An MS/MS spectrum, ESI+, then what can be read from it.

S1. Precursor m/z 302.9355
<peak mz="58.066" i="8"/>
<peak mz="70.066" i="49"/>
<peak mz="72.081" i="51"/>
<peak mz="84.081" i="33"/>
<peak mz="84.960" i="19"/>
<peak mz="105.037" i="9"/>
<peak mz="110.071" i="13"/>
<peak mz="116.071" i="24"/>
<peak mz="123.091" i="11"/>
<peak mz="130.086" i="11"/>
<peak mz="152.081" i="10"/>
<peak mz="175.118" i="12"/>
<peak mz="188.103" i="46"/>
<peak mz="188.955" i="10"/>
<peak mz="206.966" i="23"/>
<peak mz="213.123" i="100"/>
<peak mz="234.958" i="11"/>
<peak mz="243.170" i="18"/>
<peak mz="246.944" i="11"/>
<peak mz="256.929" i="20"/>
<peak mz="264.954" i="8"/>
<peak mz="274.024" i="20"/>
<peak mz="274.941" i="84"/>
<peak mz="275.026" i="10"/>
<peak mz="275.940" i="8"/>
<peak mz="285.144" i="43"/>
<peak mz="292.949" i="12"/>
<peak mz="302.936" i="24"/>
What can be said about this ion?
Precursor loses CO to 274.941. Small ions: 84.081 C5H10N+, 72.081 C4H10N+, 70.066 C4H8N+, 58.066 C3H8N+. No confident formula. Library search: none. RT 0.2 min.

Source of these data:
Organism: Rattus norvegicus
MS platform: Q Exactive
Preparation in this study: Feces extracted in 50% methanol with bead homogenization, lyophilized, resuspended in 50% MeOH with sulfadimethoxine. Plasma extracted in 80% methanol. Vanquish UHPLC, Kinetex C18 column, Q Exactive, positive mode.
Sample metadata: method: C18 reverse phase, positive mode, Q Exactive; strain: Sprague Dawley; extract: methanol-water methanol-water (1:1); treatment: prebiotic diet (GOS and polydextrose); latitude and longitude as deposited: 42.06 N, 87.67 W; material: feces; time: time point 1
Study: ONR Primary - Stool and Plasma
